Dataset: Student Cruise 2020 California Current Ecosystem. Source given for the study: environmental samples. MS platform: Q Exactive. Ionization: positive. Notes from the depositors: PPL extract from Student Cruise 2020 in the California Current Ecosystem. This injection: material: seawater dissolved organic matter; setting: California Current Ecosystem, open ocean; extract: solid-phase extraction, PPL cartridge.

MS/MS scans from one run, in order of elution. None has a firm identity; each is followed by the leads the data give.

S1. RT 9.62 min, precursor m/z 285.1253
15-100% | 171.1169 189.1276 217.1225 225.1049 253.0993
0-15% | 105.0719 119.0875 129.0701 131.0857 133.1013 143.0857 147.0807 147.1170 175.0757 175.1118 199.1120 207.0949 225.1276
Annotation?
Ion formula probably C15H22ClO3+. Confidence 0.64.
Annotated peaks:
- 253.0993 C14H18ClO2+ loss of CH4O
- 225.1049 C13H18ClO+ loss of C2H4O2
- 217.1225 C14H17O2+ loss of CH5ClO
- 207.0949 C13H16Cl+ loss of C2H6O3
- 199.1120 C14H15O+ loss of CH7ClO2
- 189.1276 C13H17O+ loss of C2H5ClO2
- 175.1118 C12H15O+
- 171.1169 C13H15+
- 147.1170 C11H15+
- 147.0807 C10H11O+
- 143.0857 C11H11+
- 133.1013 C10H13+
- 131.0857 C10H11+
- 129.0701 C10H9+

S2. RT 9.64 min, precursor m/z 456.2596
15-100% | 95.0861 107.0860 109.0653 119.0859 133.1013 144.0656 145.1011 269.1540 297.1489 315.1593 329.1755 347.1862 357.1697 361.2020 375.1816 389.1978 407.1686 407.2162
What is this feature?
The ion is C23H38NO8+. Confidence 0.98.
Annotated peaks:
- 389.1978 C22H29O6+ loss of CH9NO2
- 375.1816 C21H27O6+ loss of C2H11NO2
- 361.2020 C21H29O5+ loss of C2H9NO3
- 347.1862 C20H27O5+
- 329.1755 C20H25O4+
- 145.1011 C11H13+
- 133.1013 C10H13+
- 119.0859 C9H11+
- 109.0653 C7H9O+
- 107.0860 C8H11+
- 95.0861 C7H11+

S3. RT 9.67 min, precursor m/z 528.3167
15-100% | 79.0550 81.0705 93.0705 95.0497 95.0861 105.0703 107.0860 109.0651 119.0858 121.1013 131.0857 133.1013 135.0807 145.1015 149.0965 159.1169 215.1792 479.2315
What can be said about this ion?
Likely formula C27H42O9 ([M+NH4]+, ion C27H46NO9+). This scan alone may not settle the call. Confidence 0.76.
Annotated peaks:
- 215.1792 C16H23+
- 159.1169 C12H15+
- 149.0965 C10H13O+
- 145.1015 C11H13+
- 135.0807 C9H11O+
- 133.1013 C10H13+
- 131.0857 C10H11+
- 121.1013 C9H13+
- 119.0858 C9H11+
- 109.0651 C7H9O+
- 107.0860 C8H11+
- 105.0703 C8H9+
- 95.0861 C7H11+
- 95.0497 C6H7O+
- 93.0705 C7H9+
- 81.0705 C6H9+
- 79.0550 C6H7+

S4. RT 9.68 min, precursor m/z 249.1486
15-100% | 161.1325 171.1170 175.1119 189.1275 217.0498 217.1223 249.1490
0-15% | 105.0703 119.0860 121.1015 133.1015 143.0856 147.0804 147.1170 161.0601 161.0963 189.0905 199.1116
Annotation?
The ion is C15H21O3+. Confidence 1.00.
Annotated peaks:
- 249.1490 C15H21O3+ precursor
- 217.1223 C14H17O2+ loss of CH4O
- 199.1116 C14H15O+ loss of CH6O2
- 189.1275 C13H17O+ loss of C2H4O2
- 175.1119 C12H15O+ loss of C3H6O2
- 171.1170 C13H15+ loss of C2H6O3
- 161.1325 C12H17+ loss of C3H4O3
- 161.0963 C11H13O+ loss of C4H8O2
- 161.0601 C10H9O2+ loss of C5H12O
- 147.1170 C11H15+
- 147.0804 C10H11O+
- 143.0856 C11H11+
- 133.1015 C10H13+
- 121.1015 C9H13+
- 119.0860 C9H11+
- 105.0703 C8H9+

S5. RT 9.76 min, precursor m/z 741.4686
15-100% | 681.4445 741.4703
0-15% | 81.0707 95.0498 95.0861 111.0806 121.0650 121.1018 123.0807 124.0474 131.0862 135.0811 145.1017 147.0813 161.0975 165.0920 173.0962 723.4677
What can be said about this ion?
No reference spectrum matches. Formula: undetermined. By mass alone: 173.0962 C12H13O+, 145.1017 C11H13+, 135.0811 C9H11O+, 131.0862 C10H11+, 123.0807 C8H11O+, 121.1018 C9H13+, 121.0650 C8H9O+, 111.0806 C7H11O+, 95.0861 C7H11+, 95.0498 C6H7O+.

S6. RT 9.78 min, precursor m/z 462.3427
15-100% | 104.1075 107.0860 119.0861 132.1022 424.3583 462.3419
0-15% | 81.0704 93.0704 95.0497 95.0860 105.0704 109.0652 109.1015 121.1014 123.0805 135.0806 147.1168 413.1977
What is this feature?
[M+H]+ of C24H47NO7; a weak lead is LDGCC 14:0, CCCCCCCCCCCCCC(=O)OCC(O)COC(OCC[N+](C)(C)C)C(=O)[O-] or something close to it. This scan alone may not settle the call. Confidence 0.55.
Annotated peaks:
- 462.3419 C24H48NO7+ precursor
- 147.1168 C11H15+
- 135.0806 C9H11O+
- 132.1022 C6H14NO2+
- 123.0805 C8H11O+
- 121.1014 C9H13+
- 119.0861 C9H11+
- 109.1015 C8H13+
- 109.0652 C7H9O+
- 107.0860 C8H11+
- 105.0704 C8H9+
- 104.1075 C5H14NO+
- 95.0860 C7H11+
- 95.0497 C6H7O+
- 93.0704 C7H9+
- 81.0704 C6H9+
Candidates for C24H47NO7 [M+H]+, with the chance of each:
- 0.55 LDGCC 14:0, CCCCCCCCCCCCCC(=O)OCC(O)COC(OCC[N+](C)(C)C)C(=O)[O-]
- 0.45 something else

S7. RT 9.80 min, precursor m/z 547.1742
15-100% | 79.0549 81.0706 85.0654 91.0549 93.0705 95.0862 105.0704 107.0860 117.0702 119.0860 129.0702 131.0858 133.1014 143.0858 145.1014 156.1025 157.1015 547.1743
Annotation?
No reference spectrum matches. Ranked ion formulas (unconfirmed): C26H31N2O9S+ (100% of fragment height). By mass alone: 157.1015 C12H13+, 156.1025 C8H14NO2+, 145.1014 C11H13+, 143.0858 C11H11+, 133.1014 C10H13+, 131.0858 C10H11+, 129.0702 C10H9+, 119.0860 C9H11+, 117.0702 C9H9+, 107.0860 C8H11+, 105.0704 C8H9+, 95.0862 C7H11+, 93.0705 C7H9+, 91.0549 C7H7+, 85.0654 C5H9O+, 81.0706 C6H9+, 79.0549 C6H7+. Often a marker: 91.0549 (benzyl or tropylium); isomers are possible.

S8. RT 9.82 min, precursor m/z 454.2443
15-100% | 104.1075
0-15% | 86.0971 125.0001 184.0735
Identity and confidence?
Ion formula probably C23H36NO8+. This scan alone may not settle the call. Confidence 0.87.
Annotated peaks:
- 184.0735 C9H12O4+•

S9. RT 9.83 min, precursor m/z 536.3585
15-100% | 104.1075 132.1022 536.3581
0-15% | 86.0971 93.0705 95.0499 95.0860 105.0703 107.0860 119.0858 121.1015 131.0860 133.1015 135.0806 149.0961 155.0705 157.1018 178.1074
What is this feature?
[M+H]+ of C30H49NO7; probably LDGCC 20:5, CCC=CCC=CCC=CCC=CCC=CCCCC(=O)OCC(O)COC(OCC[N+](C)(C)C)C(=O)[O-] or a near isomer. Confidence 0.77.
Annotated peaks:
- 536.3581 C30H50NO7+ precursor
- 178.1074 C7H16NO4+
- 132.1022 C6H14NO2+
- 104.1075 C5H14NO+
Candidates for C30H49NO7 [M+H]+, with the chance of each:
- 0.24 LDGCC 20:5, CCC=CCC=CCC=CCC=CCC=CCCCC(=O)OCC(O)COC(OCC[N+](C)(C)C)C(=O)[O-]
- 0.76 something else

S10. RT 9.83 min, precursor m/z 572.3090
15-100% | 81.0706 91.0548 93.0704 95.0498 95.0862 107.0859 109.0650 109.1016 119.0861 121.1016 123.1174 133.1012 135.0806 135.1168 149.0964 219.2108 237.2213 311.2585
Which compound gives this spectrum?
Ion formula probably C25H50NO11S+. Confidence 0.67.
Annotated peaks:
- 311.2585 C19H35O3+
- 237.2213 C16H29O+
- 219.2108 C16H27+
- 149.0964 C10H13O+
- 135.1168 C10H15+
- 135.0806 C9H11O+
- 133.1012 C10H13+
- 123.1174 C9H15+
- 121.1016 C9H13+
- 119.0861 C9H11+
- 109.1016 C8H13+
- 109.0650 C7H9O+
- 107.0859 C8H11+
- 95.0862 C7H11+
- 95.0498 C6H7O+
- 93.0704 C7H9+
- 91.0548 C7H7+
- 81.0706 C6H9+

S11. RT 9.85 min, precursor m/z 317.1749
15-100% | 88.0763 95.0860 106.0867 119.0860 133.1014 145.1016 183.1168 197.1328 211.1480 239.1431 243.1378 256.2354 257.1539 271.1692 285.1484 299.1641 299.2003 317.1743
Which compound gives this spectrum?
Likely formula C19H24O4 ([M+H]+, ion C19H25O4+). Confidence 0.79.
Annotated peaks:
- 317.1743 C19H25O4+ precursor
- 285.1484 C18H21O3+ loss of CH4O
- 271.1692 C18H23O2+ loss of CH2O2
- 257.1539 C17H21O2+ loss of C2H4O2
- 243.1378 C16H19O2+ loss of C3H6O2
- 239.1431 C17H19O+ loss of C2H6O3
- 211.1480 C16H19+
- 197.1328 C15H17+
- 183.1168 C14H15+
- 145.1016 C11H13+
- 133.1014 C10H13+
- 119.0860 C9H11+
- 95.0860 C7H11+
Candidates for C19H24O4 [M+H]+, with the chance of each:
- 0.14 gibberellin A9, C=C1CC23CC1CCC2C12CCCC(C)(C(=O)O1)C2C3C(=O)O
- 0.86 something else

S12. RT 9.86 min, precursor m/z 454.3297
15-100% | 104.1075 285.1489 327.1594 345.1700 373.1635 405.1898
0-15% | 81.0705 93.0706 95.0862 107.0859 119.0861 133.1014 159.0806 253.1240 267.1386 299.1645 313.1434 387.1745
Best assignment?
A weak lead: LPC O-14:0, C22H48NO6P, [M+H]+. This scan alone may not settle the call. Confidence 0.69.
Annotated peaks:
- 159.0806 C11H11O+
- 133.1014 C10H13+
- 119.0861 C9H11+
- 107.0859 C8H11+
- 104.1075 C5H14NO+
- 95.0862 C7H11+
- 93.0706 C7H9+
- 81.0705 C6H9+

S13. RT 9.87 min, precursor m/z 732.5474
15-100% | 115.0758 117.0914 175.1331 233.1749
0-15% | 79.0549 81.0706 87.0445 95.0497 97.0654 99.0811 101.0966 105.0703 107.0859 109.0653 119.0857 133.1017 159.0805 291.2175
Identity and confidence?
Tentatively PPG (12), CC(O)COC(C)COC(C)COC(C)COC(C)COC(C)COC(C)COC(C)COC(C)COC(C)COC(C)COC(C)CO (C36H74O13, [M+NH4]+). Class: Organooxygen compounds. Confidence 0.67.
Annotated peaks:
- 233.1749 C12H25O4+
- 175.1331 C9H19O3+
- 117.0914 C6H13O2+
- 115.0758 C6H11O2+
- 101.0966 C6H13O+
- 99.0811 C6H11O+
- 97.0654 C6H9O+
Candidates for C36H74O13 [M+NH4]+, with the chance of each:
- 0.67 PPG (12), CC(O)COC(C)COC(C)COC(C)COC(C)COC(C)COC(C)COC(C)COC(C)COC(C)COC(C)COC(C)CO
- 0.05 OCCCOCCCOCCCOCCCOCCCOCCCOCCCOCCCOCCCOCCCOCCCOCCCO
- 0.28 something else

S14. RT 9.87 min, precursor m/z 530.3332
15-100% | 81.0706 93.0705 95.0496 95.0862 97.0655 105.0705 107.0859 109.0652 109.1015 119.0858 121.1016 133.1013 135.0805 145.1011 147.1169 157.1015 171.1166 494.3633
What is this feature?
Likely formula C27H44O9 ([M+NH4]+, ion C27H48NO9+). This scan alone may not settle the call. Confidence 0.90.
Annotated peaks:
- 171.1166 C13H15+
- 157.1015 C12H13+
- 147.1169 C11H15+
- 145.1011 C11H13+
- 135.0805 C9H11O+
- 133.1013 C10H13+
- 121.1016 C9H13+
- 119.0858 C9H11+
- 109.1015 C8H13+
- 109.0652 C7H9O+
- 107.0859 C8H11+
- 105.0705 C8H9+
- 97.0655 C6H9O+
- 95.0862 C7H11+
- 95.0496 C6H7O+
- 93.0705 C7H9+
- 81.0706 C6H9+

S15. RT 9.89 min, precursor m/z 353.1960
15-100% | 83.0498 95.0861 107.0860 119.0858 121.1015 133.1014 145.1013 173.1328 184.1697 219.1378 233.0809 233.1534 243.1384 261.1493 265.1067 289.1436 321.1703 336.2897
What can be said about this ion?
Likely formula C19H28O6 ([M+H]+, ion C19H29O6+). Confidence 0.85.
Annotated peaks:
- 321.1703 C18H25O5+ loss of CH4O
- 289.1436 C17H21O4+ loss of C2H8O2
- 261.1493 C16H21O3+ loss of C3H8O3
- 243.1384 C16H19O2+
- 233.1534 C15H21O2+
- 219.1378 C14H19O2+
- 173.1328 C13H17+
- 145.1013 C11H13+
- 133.1014 C10H13+
- 121.1015 C9H13+
- 119.0858 C9H11+
- 107.0860 C8H11+
- 95.0861 C7H11+
- 83.0498 C5H7O+

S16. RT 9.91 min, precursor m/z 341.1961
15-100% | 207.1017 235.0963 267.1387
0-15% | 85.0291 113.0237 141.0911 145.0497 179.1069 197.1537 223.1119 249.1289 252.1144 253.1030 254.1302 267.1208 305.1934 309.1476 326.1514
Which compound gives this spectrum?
Likely formula C18H28O6 ([M+H]+, ion C18H29O6+). This scan alone may not settle the call. Confidence 0.80.
Annotated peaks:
- 223.1119 C16H15O+
- 207.1017 C12H15O3+
- 197.1537 C12H21O2+
- 145.0497 C6H9O4+
- 113.0237 C5H5O3+
- 85.0291 C4H5O2+

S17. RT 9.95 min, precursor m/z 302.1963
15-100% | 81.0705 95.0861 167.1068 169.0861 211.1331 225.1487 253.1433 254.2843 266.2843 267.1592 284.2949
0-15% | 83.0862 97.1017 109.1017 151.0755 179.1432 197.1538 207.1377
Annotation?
Likely formula C15H24O5 ([M+NH4]+, ion C15H28NO5+). Confidence 0.96.
Annotated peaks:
- 267.1592 C15H23O4+ loss of H2O + NH3
- 253.1433 C14H21O4+ loss of CH7NO
- 225.1487 C13H21O3+ loss of C2H7NO2
- 211.1331 C12H19O3+ loss of C3H9NO2
- 207.1377 C13H19O2+ loss of C2H9NO3
- 197.1538 C12H21O2+
- 179.1432 C12H19O+
- 169.0861 C9H13O3+
- 167.1068 C10H15O2+
- 151.0755 C9H11O2+
- 109.1017 C8H13+
- 97.1017 C7H13+
- 95.0861 C7H11+
- 83.0862 C6H11+
- 81.0705 C6H9+

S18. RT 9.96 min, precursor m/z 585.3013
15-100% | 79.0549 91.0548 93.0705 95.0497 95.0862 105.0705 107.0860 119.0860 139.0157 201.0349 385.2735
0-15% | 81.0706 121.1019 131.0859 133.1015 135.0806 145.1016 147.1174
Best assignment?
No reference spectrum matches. Formula: undetermined. By mass alone: 147.1174 C11H15+, 145.1016 C11H13+, 135.0806 C9H11O+, 133.1015 C10H13+, 131.0859 C10H11+, 121.1019 C9H13+, 119.0860 C9H11+, 107.0860 C8H11+, 105.0705 C8H9+, 95.0862 C7H11+, 95.0497 C6H7O+, 93.0705 C7H9+, 91.0548 C7H7+, 79.0549 C6H7+. Often a marker: 91.0548 (benzyl or tropylium); isomers are possible.

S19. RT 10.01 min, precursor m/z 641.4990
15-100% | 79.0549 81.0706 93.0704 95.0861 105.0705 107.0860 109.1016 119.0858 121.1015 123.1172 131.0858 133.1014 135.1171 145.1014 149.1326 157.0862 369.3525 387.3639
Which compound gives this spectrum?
Likely formula C37H68O8 ([M+H]+, ion C37H69O8+). Confidence 0.89.
Annotated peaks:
- 387.3639 C27H47O+
- 157.0862 C8H13O3+
- 149.1326 C11H17+
- 145.1014 C11H13+
- 135.1171 C10H15+
- 133.1014 C10H13+
- 131.0858 C10H11+
- 123.1172 C9H15+
- 121.1015 C9H13+
- 119.0858 C9H11+
- 109.1016 C8H13+
- 107.0860 C8H11+
- 105.0705 C8H9+
- 95.0861 C7H11+
- 93.0704 C7H9+
- 81.0706 C6H9+
- 79.0549 C6H7+

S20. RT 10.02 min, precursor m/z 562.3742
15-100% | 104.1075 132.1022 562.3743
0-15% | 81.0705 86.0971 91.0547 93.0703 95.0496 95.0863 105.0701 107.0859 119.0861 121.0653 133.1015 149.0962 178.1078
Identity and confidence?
[M+H]+ of C32H51NO7; a weak lead is LDGCC 22:6, CCC=CCC=CCC=CCC=CCC=CCC=CCCC(=O)OCC(O)COC(OCC[N+](C)(C)C)C(=O)[O-] or something close to it. Confidence 0.65.
Annotated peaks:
- 562.3743 C32H52NO7+ precursor
- 178.1078 C7H16NO4+
- 132.1022 C6H14NO2+
- 104.1075 C5H14NO+
Candidates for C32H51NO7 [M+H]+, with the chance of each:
- 0.65 LDGCC 22:6, CCC=CCC=CCC=CCC=CCC=CCC=CCCC(=O)OCC(O)COC(OCC[N+](C)(C)C)C(=O)[O-]
- 0.03 CCC=CCC=CCC=CCC=CCC=CCC=CCCC(=O)OC(CO)COC(OCC[N+](C)(C)C)C(=O)[O-] (in silico)
- 0.32 something else

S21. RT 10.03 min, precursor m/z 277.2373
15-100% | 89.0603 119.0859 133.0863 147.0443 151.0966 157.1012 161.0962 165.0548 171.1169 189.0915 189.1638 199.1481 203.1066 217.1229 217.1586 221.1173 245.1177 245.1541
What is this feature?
[M+H]+ of C15H32O4; a weak lead is 2-[2-(2-nonoxyethoxy)ethoxy]ethanol, CCCCCCCCCOCCOCCOCCO or something close to it. Much of the strong signal is not assigned to this ion.

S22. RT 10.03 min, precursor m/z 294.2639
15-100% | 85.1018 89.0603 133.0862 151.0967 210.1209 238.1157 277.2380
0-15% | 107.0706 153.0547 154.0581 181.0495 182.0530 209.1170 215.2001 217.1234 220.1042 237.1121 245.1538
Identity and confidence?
Tentatively 2-[2-(2-nonoxyethoxy)ethoxy]ethanol, CCCCCCCCCOCCOCCOCCO (C15H32O4, [M+NH4]+). Class: Organooxygen compounds. Confidence 0.57.
Annotated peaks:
- 277.2380 C15H33O4+ loss of NH3
- 151.0967 C6H15O4+
- 107.0706 C4H11O3+
- 85.1018 C6H13+
Candidates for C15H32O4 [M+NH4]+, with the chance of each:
- 0.57 2-[2-(2-nonoxyethoxy)ethoxy]ethanol, CCCCCCCCCOCCOCCOCCO
- 0.03 2-[2-[2-(7-methyloctoxy)ethoxy]ethoxy]ethanol, CC(C)CCCCCCOCCOCCOCCO
- 0.40 something else

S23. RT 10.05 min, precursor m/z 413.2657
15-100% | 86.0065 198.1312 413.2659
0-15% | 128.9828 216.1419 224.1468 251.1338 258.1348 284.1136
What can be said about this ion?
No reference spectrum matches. Ranked ion formulas (unconfirmed): C22H41N2OS2+ (83% of fragment height).

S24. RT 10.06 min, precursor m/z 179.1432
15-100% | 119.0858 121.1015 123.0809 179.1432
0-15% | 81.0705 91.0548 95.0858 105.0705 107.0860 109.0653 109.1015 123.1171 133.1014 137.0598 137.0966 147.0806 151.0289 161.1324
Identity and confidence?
Likely formula C12H18O ([M+H]+, ion C12H19O+). Confidence 0.76.
Annotated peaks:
- 179.1432 C12H19O+ precursor
- 161.1324 C12H17+ loss of H2O
- 137.0966 C9H13O+ loss of C3H6
- 133.1014 C10H13+ loss of C2H6O
- 123.1171 C9H15+ loss of C3H4O
- 123.0809 C8H11O+ loss of C4H8
- 121.1015 C9H13+ loss of C3H6O
- 119.0858 C9H11+ loss of C3H8O
- 109.1015 C8H13+ loss of C4H6O
- 109.0653 C7H9O+ loss of C5H10
- 107.0860 C8H11+ loss of C4H8O
- 105.0705 C8H9+ loss of C4H10O
- 95.0858 C7H11+ loss of C5H8O
- 91.0548 C7H7+ loss of C5H12O
- 81.0705 C6H9+ loss of C6H10O

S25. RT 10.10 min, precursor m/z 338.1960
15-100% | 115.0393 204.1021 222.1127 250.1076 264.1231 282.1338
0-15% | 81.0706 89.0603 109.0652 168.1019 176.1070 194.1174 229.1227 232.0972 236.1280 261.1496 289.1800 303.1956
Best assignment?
Likely formula C18H27NO5 ([M+H]+, ion C18H28NO5+). Confidence 0.84.
Annotated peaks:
- 282.1338 C14H20NO5+ loss of C4H8
- 264.1231 C14H18NO4+ loss of C4H10O
- 261.1496 C16H21O3+ loss of C2H7NO2
- 250.1076 C13H16NO4+ loss of C5H12O
- 236.1280 C13H18NO3+
- 229.1227 C15H17O2+
- 222.1127 C12H16NO3+
- 204.1021 C12H14NO2+
- 194.1174 C11H16NO2+
- 176.1070 C11H14NO+
- 168.1019 C9H14NO2+
- 115.0393 C5H7O3+
- 109.0652 C7H9O+
- 81.0706 C6H9+
